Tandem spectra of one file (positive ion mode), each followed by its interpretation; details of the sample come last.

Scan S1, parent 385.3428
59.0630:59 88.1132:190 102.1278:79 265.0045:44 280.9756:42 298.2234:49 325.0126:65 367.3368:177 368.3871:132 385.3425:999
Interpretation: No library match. Formula: undetermined. Fragments with one fitting formula: 102.1278 C6H16N+, 88.1132 C5H14N+. tR 895 s.

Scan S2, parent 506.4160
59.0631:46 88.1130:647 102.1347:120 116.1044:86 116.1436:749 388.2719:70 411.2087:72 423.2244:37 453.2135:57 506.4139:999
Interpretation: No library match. Tentative formulas, best first: C31H56NO4+, score 0.11. Fragments with one fitting formula: 116.1436 C7H18N+, 88.1130 C5H14N+. tR 544 s.

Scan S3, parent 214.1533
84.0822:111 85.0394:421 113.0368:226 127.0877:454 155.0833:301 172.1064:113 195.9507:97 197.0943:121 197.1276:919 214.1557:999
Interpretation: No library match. Tentative formulas, best first: C10H20N3O2+, score 0.73; C8H21N3NaO2+, score 0.11. Top candidate: [M+H]+ of C10H19N3O2. If C10H20N3O2+: peaks explained: 197.1276 C10H17N2O2+, 127.0877 C6H11N2O+, 85.0394 C3H5N2O+. Mass differences fit NH3 to 197.1276, C3H6 to 172.1064. tR 260 s.

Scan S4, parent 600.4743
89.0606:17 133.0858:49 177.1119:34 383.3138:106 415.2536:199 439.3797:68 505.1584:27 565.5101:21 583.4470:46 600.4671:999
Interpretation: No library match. Formula: undetermined. Mass differences fit NH3 to 583.4470. Fragments with one fitting formula: 89.0606 C4H9O2+. tR 899 s.

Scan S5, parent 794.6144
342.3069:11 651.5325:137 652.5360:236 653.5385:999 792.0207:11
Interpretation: A weak lead: HexCer 38:1;O3, C44H85NO9, [M+Na]+. This ion alone may not settle the call. Confidence 0.59. tR 415 s.
Fragment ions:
652.5360 = C35H74NO9+

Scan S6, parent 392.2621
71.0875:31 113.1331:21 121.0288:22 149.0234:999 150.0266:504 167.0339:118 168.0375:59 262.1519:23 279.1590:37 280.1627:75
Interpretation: Best ion formula, uncertain: C19H38NO7+. This spectrum alone may not be enough to confirm it. Confidence 0.61. tR 734 s.
Fragment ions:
167.0339 = C8H7O4+
149.0234 = C8H5O3+

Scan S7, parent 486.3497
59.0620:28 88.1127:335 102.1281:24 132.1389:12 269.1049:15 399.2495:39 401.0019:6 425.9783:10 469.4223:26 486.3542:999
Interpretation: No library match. Formula: undetermined. Fragments with one fitting formula: 102.1281 C6H16N+, 88.1127 C5H14N+. tR 805 s.

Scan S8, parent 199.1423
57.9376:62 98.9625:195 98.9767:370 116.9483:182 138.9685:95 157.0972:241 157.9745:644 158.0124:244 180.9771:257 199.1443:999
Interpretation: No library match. Formula: undetermined. tR 808 s.

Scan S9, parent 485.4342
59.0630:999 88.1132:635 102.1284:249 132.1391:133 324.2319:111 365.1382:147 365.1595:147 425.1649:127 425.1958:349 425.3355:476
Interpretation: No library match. Formula: undetermined. Fragments with one fitting formula: 132.1391 C7H18NO+, 102.1284 C6H16N+, 88.1132 C5H14N+. tR 953 s.

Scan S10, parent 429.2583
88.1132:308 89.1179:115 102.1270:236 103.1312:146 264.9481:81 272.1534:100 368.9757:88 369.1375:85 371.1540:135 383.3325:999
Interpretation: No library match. Formula: undetermined. Fragments with one fitting formula: 102.1270 C6H16N+, 88.1132 C5H14N+. tR 897 s.

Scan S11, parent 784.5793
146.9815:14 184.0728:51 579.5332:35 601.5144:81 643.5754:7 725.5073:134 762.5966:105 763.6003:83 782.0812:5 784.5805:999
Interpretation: Ion C42H84NNaO8P+, likely [M+Na]+ of C42H84NO8P; structure open. Class: Glycerophospholipids. Confidence 0.86. tR 446 s.
Fragment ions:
784.5805 = C42H84NNaO8P+ precursor
725.5073 = C39H75NaO8P+ (C3H9N lost)
146.9815 = C2H5NaO4P+

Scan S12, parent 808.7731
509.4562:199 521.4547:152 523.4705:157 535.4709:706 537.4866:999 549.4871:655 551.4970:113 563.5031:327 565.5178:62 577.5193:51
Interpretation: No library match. Formula: undetermined. tR 611 s.

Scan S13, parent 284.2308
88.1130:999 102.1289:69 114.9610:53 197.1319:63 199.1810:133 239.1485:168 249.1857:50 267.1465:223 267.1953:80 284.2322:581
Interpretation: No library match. Formula: undetermined. Fragments with one fitting formula: 102.1289 C6H16N+, 88.1130 C5H14N+. tR 740 s.

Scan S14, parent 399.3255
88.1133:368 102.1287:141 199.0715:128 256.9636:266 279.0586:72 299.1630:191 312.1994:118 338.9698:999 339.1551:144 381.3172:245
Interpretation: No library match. Formula: undetermined. Mass differences fit H2O to 381.3172. Fragments with one fitting formula: 102.1287 C6H16N+, 88.1133 C5H14N+. tR 706 s.

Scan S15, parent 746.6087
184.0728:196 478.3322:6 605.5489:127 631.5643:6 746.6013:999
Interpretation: Probably PC O-34:1, C42H84NO7P, as [M+H]+. Confidence 0.73. tR 471 s.
Fragment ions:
746.6013 = C42H85NO7P+ precursor
605.5489 = C39H73O4+
184.0728 = C5H15NO4P+

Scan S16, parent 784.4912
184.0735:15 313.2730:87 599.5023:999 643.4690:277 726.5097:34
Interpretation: Best ion formula, uncertain: C45H71NO8P+. Class: Glycerophospholipids. A better scan would help confirm this. Confidence 0.88. tR 308 s.
Fragment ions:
599.5023 = C39H67O4+
313.2730 = C19H37O3+

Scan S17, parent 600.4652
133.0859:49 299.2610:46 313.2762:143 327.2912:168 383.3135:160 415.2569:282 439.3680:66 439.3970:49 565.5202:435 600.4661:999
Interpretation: The ion is C30H66NO10+. tR 486 s.

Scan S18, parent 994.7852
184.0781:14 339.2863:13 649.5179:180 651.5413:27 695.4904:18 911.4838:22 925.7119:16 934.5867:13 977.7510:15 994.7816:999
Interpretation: Ion C65H104NO6+, likely [M+NH4]+ of C65H100O6; structure open. Class: Glycerolipids. Confidence 0.90. tR 602 s.
Fragment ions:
994.7816 = C65H104NO6+ precursor
649.5179 = C43H69O4+

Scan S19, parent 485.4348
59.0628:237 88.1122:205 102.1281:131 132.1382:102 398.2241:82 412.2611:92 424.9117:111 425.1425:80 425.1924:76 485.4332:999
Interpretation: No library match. Formula: undetermined. Fragments with one fitting formula: 132.1382 C7H18NO+, 102.1281 C6H16N+, 88.1122 C5H14N+. tR 826 s.

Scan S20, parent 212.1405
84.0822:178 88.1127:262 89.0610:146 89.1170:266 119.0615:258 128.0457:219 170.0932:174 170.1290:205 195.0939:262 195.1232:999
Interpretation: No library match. Formula: undetermined. Mass differences fit C3H6 to 170.0932. Fragments with one fitting formula: 88.1127 C5H14N+. tR 715 s.

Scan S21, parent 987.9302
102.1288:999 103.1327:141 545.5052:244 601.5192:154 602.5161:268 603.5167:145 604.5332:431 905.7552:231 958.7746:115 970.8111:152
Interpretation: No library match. Formula: undetermined. Fragments with one fitting formula: 102.1288 C6H16N+. tR 638 s.

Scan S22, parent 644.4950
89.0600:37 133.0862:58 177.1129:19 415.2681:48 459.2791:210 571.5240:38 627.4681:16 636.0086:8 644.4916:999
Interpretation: Tentatively CCCCCCCCCCCCOCCOCCOCCOCCOCCOCCOCCOCCOCCOCCO or a related isomer (C32H66O11, [M+NH4]+). Class: Organooxygen compounds. Confidence 0.50. tR 496 s.
Structure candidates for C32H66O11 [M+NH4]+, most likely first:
0.18 CCCCCCCCCCCCOCCOCCOCCOCCOCCOCCOCCOCCOCCOCCO
0.03 CCCCCCCCCCC(C)OCCOCCOCCOCCOCCOCCOCCOCCOCCOCCO (in silico)
0.79 none of these
Fragment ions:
644.4916 = C32H70NO11+ precursor
627.4681 = C32H67O11+ (NH3 lost)
459.2791 = C20H43O11+
177.1129 = C8H17O4+
133.0862 = C6H13O3+
89.0600 = C4H9O2+

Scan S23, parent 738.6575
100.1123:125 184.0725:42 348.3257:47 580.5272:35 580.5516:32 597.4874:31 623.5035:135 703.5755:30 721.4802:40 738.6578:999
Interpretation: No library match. Formula: undetermined. Fragments with one fitting formula: 100.1123 C6H14N+. tR 522 s.

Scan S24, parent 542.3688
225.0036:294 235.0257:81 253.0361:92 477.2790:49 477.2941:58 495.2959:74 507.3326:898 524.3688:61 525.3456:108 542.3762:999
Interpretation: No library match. Formula: undetermined. Mass differences fit NH3 to 525.3456, H2O + NH3 to 507.3326. tR 290 s.

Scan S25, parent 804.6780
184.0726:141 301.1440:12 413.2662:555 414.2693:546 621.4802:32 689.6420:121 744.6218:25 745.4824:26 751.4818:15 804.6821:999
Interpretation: Best ion formula, uncertain: C46H95NO7P+. A better scan would help confirm this. Confidence 0.73. tR 560 s.
Fragment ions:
804.6821 = C46H95NO7P+ precursor
744.6218 = C43H87NO6P+ (C3H8O lost)
689.6420 = C45H85O4+
184.0726 = C5H15NO4P+

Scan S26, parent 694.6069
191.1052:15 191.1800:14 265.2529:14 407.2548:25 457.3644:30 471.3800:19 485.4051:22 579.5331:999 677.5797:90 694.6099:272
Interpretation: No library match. Tentative formulas, best first: C41H80N3O5+, score 0.36; C46H80NO3+, score 0.17. tR 605 s.

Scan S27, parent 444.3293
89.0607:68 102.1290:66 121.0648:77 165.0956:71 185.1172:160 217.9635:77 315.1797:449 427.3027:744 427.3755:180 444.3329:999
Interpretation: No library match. Tentative formulas, best first: C24H46NO6+, score 0.59. If C24H46NO6+: main product ions: 427.3027 C24H43O6+, 315.1797 C16H27O6+, 185.1172 C10H17O3+, 121.0648 C8H9O+. Mass differences fit NH3 to 427.3027. tR 264 s.

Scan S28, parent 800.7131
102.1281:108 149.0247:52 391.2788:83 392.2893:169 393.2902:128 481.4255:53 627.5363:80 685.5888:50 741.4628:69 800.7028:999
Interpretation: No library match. Formula: undetermined. Fragments with one fitting formula: 102.1281 C6H16N+. tR 543 s.

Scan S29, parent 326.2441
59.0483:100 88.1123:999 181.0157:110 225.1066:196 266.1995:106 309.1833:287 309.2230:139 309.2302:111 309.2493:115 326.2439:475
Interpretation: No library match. Formula: undetermined. Fragments with one fitting formula: 88.1123 C5H14N+, 59.0483 C3H7O+. tR 310 s.

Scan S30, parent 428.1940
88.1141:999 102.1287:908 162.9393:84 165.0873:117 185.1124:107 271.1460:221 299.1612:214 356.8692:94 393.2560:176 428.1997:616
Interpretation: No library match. Formula: undetermined. Fragments with one fitting formula: 102.1287 C6H16N+. tR 516 s.

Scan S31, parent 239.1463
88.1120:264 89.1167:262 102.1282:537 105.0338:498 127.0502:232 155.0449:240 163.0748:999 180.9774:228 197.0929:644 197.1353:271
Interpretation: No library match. Formula: undetermined. Mass differences fit C2H2O to 197.1353. Fragments with one fitting formula: 102.1282 C6H16N+, 88.1120 C5H14N+. tR 885 s.

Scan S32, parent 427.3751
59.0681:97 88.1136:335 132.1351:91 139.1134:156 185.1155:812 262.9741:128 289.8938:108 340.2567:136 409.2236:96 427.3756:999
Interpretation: Best ion formula, uncertain: C26H51O4+. tR 613 s.

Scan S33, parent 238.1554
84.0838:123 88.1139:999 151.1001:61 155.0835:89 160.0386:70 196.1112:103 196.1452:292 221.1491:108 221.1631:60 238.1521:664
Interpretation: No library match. Formula: undetermined. Mass differences fit C2H2O to 196.1452. tR 641 s.

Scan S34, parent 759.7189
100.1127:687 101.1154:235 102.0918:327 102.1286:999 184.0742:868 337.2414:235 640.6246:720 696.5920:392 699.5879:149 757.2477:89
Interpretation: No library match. Formula: undetermined. Fragments with one fitting formula: 102.1286 C6H16N+, 100.1127 C6H14N+. tR 553 s.

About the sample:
Sample origin: Mus musculus
Health: diabetic
Enos background: +/+
Material: retina
Genotype: db/db
Dataset: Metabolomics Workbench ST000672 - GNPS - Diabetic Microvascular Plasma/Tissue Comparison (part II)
